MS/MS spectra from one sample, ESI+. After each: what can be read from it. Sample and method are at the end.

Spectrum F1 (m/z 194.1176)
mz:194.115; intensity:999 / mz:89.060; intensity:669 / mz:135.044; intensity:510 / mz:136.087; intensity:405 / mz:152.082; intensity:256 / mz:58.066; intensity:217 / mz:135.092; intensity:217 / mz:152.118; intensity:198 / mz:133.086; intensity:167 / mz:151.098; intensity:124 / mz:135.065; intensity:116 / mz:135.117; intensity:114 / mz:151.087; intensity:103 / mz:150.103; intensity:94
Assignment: Neutral losses: C3H9N to 135.044. By mass alone: 152.082 C7H10N3O+, 151.087 C8H11N2O+, 136.087 C7H10N3+, 135.117 C10H15+, 135.092 C8H11N2+, 89.060 C4H9O2+, 58.066 C3H8N+. Formula: undetermined. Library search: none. RT 6.7 min.

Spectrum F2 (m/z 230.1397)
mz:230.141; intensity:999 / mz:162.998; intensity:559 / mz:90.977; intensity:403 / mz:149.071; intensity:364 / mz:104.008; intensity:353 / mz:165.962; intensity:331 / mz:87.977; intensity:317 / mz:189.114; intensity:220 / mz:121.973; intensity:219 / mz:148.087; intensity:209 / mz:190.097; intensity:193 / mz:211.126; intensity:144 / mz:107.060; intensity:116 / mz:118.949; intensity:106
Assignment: Ion formula probably C12H16N5+. This spectrum alone may not be enough to confirm it. Some main peaks are unassigned, so the spectrum may be mixed. RT 6.7 min.

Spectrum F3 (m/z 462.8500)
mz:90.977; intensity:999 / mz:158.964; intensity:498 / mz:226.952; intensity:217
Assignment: Likely salt cluster ion: C4H8O10Cl2Na6K+. RT 6.8 min.

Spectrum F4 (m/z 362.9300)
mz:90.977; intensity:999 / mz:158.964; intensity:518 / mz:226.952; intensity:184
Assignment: Likely salt cluster ion: C2H9O10SNa6+. RT 6.8 min.

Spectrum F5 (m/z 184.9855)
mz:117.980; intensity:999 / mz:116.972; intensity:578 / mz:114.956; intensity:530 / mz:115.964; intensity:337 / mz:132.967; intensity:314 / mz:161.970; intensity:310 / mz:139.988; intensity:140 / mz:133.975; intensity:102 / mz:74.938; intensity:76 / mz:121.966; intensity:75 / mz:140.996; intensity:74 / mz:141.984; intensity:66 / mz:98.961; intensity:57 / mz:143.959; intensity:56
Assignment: Reads as inorganic or metal-containing ion. RT 6.8 min.

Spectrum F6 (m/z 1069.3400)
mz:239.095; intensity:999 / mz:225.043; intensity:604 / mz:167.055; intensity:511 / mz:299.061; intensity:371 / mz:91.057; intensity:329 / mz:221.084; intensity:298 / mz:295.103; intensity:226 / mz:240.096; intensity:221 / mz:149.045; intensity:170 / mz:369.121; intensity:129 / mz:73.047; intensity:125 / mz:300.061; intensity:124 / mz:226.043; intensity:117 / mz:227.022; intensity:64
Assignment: Reads as siloxane background ion. RT 6.8 min.

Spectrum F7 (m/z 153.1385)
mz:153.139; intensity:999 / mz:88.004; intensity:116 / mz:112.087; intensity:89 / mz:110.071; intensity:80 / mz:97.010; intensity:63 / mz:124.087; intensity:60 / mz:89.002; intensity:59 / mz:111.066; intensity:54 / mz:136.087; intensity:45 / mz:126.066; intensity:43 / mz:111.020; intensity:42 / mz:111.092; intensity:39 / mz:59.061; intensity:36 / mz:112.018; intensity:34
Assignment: Neutral losses: C3H6 to 111.092. Ion formula probably C9H17N2+. This scan alone may not settle the call. RT 6.8 min.

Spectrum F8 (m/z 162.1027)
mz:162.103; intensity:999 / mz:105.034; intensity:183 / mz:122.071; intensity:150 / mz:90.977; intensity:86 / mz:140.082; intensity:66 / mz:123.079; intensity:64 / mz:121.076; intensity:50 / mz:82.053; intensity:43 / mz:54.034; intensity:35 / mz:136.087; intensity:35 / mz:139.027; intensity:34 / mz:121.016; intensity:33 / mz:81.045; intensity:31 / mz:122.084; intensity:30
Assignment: Likely formula C9H11N3 ([M+H]+, ion C9H12N3+). RT 6.8 min.

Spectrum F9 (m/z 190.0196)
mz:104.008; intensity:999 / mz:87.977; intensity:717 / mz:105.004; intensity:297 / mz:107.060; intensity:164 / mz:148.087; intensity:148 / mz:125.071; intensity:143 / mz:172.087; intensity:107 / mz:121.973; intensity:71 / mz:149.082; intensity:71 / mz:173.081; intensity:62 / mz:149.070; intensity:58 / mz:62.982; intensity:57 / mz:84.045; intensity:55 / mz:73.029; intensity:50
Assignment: Formula: undetermined. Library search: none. RT 6.8 min.

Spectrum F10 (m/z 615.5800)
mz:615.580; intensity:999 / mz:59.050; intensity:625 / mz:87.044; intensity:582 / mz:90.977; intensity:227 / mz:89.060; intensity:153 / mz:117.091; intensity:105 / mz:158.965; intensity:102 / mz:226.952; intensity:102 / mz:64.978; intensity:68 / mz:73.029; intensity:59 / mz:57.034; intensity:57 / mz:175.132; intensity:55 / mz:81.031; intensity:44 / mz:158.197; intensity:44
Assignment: Reads as inorganic or metal-containing ion. This scan alone may not settle the call. RT 6.9 min.

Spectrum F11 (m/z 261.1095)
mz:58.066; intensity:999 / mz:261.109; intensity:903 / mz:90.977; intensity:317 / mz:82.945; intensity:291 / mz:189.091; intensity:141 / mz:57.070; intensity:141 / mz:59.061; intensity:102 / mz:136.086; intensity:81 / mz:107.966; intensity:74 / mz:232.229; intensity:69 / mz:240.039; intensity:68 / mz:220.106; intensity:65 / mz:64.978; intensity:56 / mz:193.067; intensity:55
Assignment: By mass alone: 136.086 C7H10N3+, 59.061 C2H7N2+, 58.066 C3H8N+, 57.070 C4H9+. Formula: undetermined. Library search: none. RT 6.9 min.

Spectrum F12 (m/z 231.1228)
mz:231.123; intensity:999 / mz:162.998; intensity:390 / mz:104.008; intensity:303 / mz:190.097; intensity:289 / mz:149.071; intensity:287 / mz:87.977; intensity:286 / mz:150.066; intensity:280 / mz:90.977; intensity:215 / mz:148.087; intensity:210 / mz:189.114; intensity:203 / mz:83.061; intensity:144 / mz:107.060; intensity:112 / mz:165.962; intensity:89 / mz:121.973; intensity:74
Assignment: Composition C12H15N4O+; not identified further. This scan alone may not settle the call. RT 6.9 min.

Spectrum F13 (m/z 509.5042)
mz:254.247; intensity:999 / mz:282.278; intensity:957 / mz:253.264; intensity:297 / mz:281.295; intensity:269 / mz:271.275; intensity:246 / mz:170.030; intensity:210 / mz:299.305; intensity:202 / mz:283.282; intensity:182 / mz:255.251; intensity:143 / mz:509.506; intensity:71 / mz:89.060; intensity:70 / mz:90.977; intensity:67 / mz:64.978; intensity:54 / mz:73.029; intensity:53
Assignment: [M+H]+ of C32H64N2O2; probably N-[2-(tetradecanoylamino)ethyl]hexadecanamide, CCCCCCCCCCCCCCCC(=O)NCCNC(=O)CCCCCCCCCCCCC or a near isomer. RT 6.9 min.
Structure candidates for C32H64N2O2 [M+H]+, most likely first: N-[2-(tetradecanoylamino)ethyl]hexadecanamide, CCCCCCCCCCCCCCCC(=O)NCCNC(=O)CCCCCCCCCCCCC: 77%; other: 23%

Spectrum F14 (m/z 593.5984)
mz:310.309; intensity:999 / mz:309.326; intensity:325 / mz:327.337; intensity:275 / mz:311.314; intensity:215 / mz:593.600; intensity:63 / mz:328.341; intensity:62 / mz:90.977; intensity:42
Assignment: Fragment formulas: 327.337 C20H43N2O+, 310.309 C20H40NO+, 309.326 C20H41N2+. [M+H]+ of C38H76N2O2; probably CCCCCCCCCCCCCCCCCC(=O)NCCNC(=O)CCCCCCCCCCCCCCCCC or a near isomer. RT 7.0 min.
Structure candidates for C38H76N2O2 [M+H]+, most likely first: CCCCCCCCCCCCCCCCCC(=O)NCCNC(=O)CCCCCCCCCCCCCCCCC: 75%; other: 25%

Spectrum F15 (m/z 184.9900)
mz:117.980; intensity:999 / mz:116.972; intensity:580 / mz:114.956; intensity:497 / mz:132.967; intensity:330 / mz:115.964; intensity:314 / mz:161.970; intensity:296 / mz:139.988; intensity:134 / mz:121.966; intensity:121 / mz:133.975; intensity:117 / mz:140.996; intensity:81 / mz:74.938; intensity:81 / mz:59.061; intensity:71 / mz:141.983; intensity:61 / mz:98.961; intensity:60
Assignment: Reads as inorganic or metal-containing ion. RT 7.0 min.

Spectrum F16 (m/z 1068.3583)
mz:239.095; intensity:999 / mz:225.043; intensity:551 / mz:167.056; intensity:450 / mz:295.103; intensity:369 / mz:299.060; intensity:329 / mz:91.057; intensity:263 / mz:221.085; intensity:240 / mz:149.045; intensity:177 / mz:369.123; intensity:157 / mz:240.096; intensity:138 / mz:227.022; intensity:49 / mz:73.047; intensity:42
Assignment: Reads as siloxane background ion. RT 7.0 min.

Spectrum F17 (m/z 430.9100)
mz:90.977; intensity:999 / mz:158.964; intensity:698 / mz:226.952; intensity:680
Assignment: Reads as inorganic or metal-containing ion. RT 7.0 min.

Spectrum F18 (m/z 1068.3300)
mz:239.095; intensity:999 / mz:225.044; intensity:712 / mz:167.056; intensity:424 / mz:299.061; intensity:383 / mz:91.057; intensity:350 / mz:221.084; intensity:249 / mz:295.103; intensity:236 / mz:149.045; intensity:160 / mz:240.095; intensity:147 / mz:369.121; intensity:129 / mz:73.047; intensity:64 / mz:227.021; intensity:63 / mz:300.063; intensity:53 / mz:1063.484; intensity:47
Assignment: Reads as siloxane background ion. RT 7.0 min.

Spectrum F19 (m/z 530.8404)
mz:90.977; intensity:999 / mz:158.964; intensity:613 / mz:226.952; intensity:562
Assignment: Likely salt cluster ion: C5H9O12Cl2Na7K+. RT 7.1 min.

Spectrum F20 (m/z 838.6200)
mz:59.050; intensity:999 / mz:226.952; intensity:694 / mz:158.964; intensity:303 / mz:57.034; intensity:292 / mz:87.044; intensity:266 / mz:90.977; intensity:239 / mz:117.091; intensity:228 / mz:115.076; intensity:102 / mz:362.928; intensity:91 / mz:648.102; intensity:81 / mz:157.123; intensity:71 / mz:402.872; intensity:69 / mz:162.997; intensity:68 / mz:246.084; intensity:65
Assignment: By mass alone: 117.091 C6H13O2+, 115.076 C6H11O2+, 87.044 C4H7O2+, 59.050 C3H7O+, 57.034 C3H5O+. Formula: undetermined. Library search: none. RT 7.1 min.

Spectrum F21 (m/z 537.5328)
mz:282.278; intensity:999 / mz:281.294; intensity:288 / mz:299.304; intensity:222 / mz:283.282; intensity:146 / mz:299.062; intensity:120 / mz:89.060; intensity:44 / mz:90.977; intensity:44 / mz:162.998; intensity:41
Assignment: Tentatively N-[2-(hexadecanoylamino)ethyl]hexadecanamide, CCCCCCCCCCCCCCCC(=O)NCCNC(=O)CCCCCCCCCCCCCCC or a related isomer (C34H68N2O2, [M+H]+). Likely class: Fatty Acyls. This scan alone may not settle the call. RT 7.1 min.
Structure candidates for C34H68N2O2 [M+H]+, most likely first: N-[2-(hexadecanoylamino)ethyl]hexadecanamide, CCCCCCCCCCCCCCCC(=O)NCCNC(=O)CCCCCCCCCCCCCCC: 61%; 2-hexyl-N-[2-(2-hexyldecanoylamino)ethyl]decanamide, CCCCCCCCC(CCCCCC)C(=O)NCCNC(=O)C(CCCCCC)CCCCCCCC: 3%; other: 36%

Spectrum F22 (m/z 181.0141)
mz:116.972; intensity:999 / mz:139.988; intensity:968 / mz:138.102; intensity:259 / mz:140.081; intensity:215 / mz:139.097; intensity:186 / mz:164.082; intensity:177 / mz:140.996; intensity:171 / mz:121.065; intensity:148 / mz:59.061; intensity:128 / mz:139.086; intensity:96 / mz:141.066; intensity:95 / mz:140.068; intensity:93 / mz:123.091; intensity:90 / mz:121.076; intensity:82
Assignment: Likely nickel adduct ion: NiC6H9N3+. RT 7.2 min.

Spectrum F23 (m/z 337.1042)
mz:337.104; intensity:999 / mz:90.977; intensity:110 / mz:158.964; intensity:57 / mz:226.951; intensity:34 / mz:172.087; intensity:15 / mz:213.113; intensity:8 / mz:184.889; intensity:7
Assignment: Composition C18H18NaO5+; not identified further. Another ion of the same compound would help confirm this. RT 7.2 min.

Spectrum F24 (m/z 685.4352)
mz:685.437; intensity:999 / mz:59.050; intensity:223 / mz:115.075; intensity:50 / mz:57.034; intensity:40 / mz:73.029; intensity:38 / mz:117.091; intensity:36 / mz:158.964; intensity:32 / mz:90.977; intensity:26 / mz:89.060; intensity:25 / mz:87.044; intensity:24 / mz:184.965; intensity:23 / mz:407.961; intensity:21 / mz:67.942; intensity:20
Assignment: Likely Tris(2,4-di-tert-butylphenyl)phosphate, CC(C)(C)c1ccc(OP(=O)(Oc2ccc(C(C)(C)C)cc2C(C)(C)C)Oc2ccc(C(C)(C)C)cc2C(C)(C)C)c(C(C)(C)C)c1 (C42H63O4P, [M+Na]+). Another ion of the same compound would help confirm this. RT 7.2 min.

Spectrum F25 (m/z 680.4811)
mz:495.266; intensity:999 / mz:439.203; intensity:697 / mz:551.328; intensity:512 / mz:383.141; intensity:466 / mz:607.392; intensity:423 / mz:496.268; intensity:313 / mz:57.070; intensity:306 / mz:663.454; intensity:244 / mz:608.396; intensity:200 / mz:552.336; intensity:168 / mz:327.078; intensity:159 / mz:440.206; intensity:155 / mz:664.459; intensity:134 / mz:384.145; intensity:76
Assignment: Neutral losses: NH3 to 663.454. Fragments: 551.328 C34H48O4P+, 495.266 C30H40O4P+, 439.203 C26H32O4P+, 383.141 C22H24O4P+. Likely Tris(2,4-di-tert-butylphenyl)phosphate, CC(C)(C)c1ccc(OP(=O)(Oc2ccc(C(C)(C)C)cc2C(C)(C)C)Oc2ccc(C(C)(C)C)cc2C(C)(C)C)c(C(C)(C)C)c1 (C42H63O4P, [M+NH4]+). Likely class: Organic phosphoric acids and derivatives. RT 7.2 min.
Structure candidates for C42H63O4P [M+NH4]+, most likely first: Tris(2,4-di-tert-butylphenyl)phosphate, CC(C)(C)c1ccc(OP(=O)(Oc2ccc(C(C)(C)C)cc2C(C)(C)C)Oc2ccc(C(C)(C)C)cc2C(C)(C)C)c(C(C)(C)C)c1: 86%; other: 14%

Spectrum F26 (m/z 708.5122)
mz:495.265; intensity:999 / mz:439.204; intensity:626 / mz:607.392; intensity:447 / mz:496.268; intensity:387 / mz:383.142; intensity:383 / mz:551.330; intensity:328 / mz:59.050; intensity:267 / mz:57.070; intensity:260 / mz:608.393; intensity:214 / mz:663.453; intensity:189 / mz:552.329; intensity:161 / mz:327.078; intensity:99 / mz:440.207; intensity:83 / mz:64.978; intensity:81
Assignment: Neutral losses: C2H7N to 663.453. By mass alone: 59.050 C3H7O+, 57.070 C4H9+. Formula: undetermined. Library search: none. RT 7.2 min.

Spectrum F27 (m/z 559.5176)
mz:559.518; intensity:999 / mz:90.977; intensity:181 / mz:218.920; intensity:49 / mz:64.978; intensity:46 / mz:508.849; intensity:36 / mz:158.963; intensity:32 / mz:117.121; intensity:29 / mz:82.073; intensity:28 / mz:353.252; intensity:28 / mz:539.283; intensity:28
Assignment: Reads as inorganic or metal-containing ion. RT 7.2 min.

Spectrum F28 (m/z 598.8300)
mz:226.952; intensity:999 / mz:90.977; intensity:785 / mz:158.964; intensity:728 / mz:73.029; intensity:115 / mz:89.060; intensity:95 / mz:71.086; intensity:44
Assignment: Reads as inorganic or metal-containing ion. RT 7.2 min.

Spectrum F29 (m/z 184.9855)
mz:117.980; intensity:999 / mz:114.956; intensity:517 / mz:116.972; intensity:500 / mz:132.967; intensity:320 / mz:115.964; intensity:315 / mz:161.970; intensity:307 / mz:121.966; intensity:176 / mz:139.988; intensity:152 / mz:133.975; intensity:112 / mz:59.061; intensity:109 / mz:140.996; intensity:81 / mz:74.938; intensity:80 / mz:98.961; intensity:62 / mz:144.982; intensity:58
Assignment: Reads as inorganic or metal-containing ion. RT 7.2 min.

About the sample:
Organism or sample type: Homo sapiens
MS platform: Q Exactive
Material: oral cavity swab
Method: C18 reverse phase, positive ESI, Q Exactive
Extract: ethanol-water (9:1)
Time: day 6
Repository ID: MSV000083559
